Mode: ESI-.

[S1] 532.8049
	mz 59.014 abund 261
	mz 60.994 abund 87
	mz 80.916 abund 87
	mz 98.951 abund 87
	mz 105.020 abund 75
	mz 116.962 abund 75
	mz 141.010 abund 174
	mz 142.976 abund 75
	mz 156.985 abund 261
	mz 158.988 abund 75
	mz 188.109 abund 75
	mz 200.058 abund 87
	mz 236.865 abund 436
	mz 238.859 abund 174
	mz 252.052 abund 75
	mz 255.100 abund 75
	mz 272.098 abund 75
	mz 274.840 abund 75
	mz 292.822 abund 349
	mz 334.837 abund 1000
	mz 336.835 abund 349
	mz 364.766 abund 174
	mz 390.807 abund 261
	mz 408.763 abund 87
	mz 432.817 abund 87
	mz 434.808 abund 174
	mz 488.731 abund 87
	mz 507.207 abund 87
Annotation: Fragments with one fitting formula: 105.020 C3H5O4-, 59.014 C2H3O2-. Elutes at 297 s.

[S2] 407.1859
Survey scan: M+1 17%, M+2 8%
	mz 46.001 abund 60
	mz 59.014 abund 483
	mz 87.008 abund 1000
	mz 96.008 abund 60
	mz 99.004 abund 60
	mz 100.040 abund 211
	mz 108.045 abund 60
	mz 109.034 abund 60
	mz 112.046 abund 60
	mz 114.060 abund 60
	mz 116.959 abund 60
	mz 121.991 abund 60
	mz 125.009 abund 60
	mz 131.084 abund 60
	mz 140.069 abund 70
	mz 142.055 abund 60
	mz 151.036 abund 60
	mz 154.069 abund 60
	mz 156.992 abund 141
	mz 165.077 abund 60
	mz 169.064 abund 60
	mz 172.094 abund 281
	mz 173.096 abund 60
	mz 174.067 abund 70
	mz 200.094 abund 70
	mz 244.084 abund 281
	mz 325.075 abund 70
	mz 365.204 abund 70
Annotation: Fragments with one fitting formula: 87.008 C3H3O3-, 59.014 C2H3O2-. Elutes at 298 s.

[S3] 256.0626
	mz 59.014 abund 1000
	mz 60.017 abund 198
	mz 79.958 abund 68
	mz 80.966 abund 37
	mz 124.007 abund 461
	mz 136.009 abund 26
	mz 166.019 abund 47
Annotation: Candidate ion formulas, none certain: C11H14NO4S- (score 0.63, explains 85%). If right, neutral C11H15NO4S, [M-H]-. Assuming C11H14NO4S-: fragment formulas: 166.019 C4H8NO4S-, 124.007 C2H6NO3S-, 59.014 C2H3O2-. Elutes at 299 s.

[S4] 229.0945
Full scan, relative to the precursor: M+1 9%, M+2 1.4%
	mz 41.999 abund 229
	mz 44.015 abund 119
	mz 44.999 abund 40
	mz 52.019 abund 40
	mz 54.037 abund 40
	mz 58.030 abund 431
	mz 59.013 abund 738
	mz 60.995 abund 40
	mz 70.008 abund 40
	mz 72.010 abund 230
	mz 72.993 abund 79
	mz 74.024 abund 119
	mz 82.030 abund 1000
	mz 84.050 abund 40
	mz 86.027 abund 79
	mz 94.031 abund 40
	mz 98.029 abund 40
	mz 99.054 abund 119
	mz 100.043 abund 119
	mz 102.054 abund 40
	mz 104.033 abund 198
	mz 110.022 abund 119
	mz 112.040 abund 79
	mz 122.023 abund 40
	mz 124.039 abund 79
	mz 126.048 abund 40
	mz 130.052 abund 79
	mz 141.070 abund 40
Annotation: Candidate ion formulas, none certain: C8H13N4O4- (score 0.09, explains 77%). Fragments with one fitting formula: 72.010 C2H2NO2-, 59.013 C2H3O2-, 58.030 C2H4NO-. Elutes at 300 s.

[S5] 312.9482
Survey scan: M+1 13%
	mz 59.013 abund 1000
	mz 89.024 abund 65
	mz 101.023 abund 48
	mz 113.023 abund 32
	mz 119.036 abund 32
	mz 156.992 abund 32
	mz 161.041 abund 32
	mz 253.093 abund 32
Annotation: Fragments with one fitting formula: 89.024 C3H5O3-, 59.013 C2H3O2-. Elutes at 300 s.

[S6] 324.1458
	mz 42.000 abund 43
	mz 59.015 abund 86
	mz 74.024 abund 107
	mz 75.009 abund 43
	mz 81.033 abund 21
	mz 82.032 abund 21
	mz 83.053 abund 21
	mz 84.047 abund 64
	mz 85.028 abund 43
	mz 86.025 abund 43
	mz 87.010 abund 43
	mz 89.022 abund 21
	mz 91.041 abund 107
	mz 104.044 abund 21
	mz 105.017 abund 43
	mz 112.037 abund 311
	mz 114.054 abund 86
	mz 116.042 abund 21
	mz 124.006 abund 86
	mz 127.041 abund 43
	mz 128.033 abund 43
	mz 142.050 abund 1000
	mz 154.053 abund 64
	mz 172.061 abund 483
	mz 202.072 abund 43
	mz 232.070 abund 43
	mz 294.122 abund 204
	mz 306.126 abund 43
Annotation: Fragments with one fitting formula: 91.041 C3H7O3-, 74.024 C2H4NO2-, 59.015 C2H3O2-. Elutes at 300 s.

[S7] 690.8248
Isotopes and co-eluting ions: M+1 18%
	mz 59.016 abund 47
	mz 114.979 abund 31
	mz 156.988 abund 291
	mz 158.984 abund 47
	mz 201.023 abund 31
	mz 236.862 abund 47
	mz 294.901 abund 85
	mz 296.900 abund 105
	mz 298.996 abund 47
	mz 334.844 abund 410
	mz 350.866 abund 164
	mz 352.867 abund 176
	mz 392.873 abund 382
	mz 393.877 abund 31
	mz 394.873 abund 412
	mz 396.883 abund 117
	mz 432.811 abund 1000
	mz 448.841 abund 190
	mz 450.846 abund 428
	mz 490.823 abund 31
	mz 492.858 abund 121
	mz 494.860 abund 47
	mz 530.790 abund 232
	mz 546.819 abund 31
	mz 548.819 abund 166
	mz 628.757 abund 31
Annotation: Likely inorganic or metal-containing ion. Elutes at 300 s.

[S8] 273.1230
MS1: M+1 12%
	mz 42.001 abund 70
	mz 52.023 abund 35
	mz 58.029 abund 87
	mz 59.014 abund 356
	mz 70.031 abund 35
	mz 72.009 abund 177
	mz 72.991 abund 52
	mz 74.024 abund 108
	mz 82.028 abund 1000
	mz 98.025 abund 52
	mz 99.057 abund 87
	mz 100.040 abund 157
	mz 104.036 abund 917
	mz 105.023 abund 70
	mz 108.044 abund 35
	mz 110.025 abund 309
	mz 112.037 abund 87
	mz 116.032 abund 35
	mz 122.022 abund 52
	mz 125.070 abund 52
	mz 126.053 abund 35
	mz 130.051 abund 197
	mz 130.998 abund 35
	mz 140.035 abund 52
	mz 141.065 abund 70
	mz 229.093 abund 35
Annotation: Fragments with one fitting formula: 104.036 C3H6NO3-, 72.009 C2H2NO2-, 59.014 C2H3O2-. Elutes at 301 s.

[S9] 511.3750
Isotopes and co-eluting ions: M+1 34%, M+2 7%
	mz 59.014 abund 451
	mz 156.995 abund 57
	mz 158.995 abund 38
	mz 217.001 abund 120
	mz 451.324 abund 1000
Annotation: Candidate ion formulas, none certain: C28H51N2O6- (score 0.10, explains 62%). Fragments with one fitting formula: 59.014 C2H3O2-. Elutes at 301 s.

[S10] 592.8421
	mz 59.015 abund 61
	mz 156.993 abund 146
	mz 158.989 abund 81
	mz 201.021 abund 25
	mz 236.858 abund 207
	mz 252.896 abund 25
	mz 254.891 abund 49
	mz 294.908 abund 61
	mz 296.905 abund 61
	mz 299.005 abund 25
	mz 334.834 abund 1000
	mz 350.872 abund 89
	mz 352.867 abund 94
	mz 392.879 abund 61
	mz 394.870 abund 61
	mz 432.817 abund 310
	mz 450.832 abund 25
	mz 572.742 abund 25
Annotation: Likely inorganic or metal-containing ion. Elutes at 302 s.

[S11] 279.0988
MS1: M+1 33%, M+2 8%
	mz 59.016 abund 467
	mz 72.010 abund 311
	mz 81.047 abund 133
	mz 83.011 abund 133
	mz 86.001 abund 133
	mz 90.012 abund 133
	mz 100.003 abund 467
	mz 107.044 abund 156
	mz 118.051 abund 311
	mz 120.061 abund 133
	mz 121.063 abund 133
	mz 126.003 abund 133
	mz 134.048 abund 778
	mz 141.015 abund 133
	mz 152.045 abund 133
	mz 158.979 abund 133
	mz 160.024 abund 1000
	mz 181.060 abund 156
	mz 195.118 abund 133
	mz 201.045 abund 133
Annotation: Fragments with one fitting formula: 118.051 C4H8NO3-, 100.003 C3H2NO3-, 72.010 C2H2NO2-. Elutes at 303 s.

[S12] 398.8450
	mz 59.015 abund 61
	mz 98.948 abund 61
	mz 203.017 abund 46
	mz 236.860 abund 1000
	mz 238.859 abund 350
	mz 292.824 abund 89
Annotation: Likely inorganic or metal-containing ion. Elutes at 303 s.

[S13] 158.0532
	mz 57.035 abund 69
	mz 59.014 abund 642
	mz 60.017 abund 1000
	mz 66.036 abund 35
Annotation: Fragments with one fitting formula: 59.014 C2H3O2-. Elutes at 303 s.

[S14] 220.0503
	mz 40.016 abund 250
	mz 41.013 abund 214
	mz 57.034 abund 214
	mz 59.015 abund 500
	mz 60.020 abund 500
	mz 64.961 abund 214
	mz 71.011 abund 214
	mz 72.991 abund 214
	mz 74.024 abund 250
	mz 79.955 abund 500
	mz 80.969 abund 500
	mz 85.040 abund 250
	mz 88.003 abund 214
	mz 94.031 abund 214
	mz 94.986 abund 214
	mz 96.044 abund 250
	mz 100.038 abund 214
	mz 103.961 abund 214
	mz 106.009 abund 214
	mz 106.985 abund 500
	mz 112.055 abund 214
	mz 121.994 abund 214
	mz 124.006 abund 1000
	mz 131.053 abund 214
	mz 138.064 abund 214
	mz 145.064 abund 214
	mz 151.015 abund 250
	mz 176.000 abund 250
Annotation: Fragments with one fitting formula: 74.024 C2H4NO2-, 59.015 C2H3O2-, 57.034 C3H5O-. Commonly read as 74.024 (glycinate), though other structures fit. Elutes at 303 s.

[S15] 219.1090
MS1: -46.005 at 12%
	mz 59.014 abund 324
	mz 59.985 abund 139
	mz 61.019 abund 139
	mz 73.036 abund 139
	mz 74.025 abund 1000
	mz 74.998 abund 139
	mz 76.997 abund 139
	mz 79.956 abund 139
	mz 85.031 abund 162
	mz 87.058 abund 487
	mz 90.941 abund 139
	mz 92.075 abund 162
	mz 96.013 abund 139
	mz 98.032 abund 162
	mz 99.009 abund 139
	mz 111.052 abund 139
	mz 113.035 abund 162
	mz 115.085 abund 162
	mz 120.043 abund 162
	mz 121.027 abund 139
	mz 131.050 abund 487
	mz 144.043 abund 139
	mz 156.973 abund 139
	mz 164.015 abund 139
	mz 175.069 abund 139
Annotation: Fragments with one fitting formula: 87.058 C3H7N2O-, 85.031 C4H5O2-, 74.025 C2H4NO2-. Commonly read as 74.025 (glycinate), though other structures fit. Elutes at 304 s.

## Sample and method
Sample origin: Haliotis discus hannai
MS platform: ABI Sciex 5600 TripleTOF
Preparation in this study: Hepatopancreas of three pooled abalones ground in liquid nitrogen, extracted with methanol:acetonitrile:water 2:2:1, dried and reconstituted; HILIC UHPLC (BEH Amide) on TripleTOF 6600, positive and negative mode.
Method: negative ion mode, HILIC
Material: hepatopancreas
Acclimation: 30 °C for 62 days
Treatment: 31 °C acute heat for 3 hours
Sample metadata: heat exposure: group H exposure to 31°C for 3hours
Project: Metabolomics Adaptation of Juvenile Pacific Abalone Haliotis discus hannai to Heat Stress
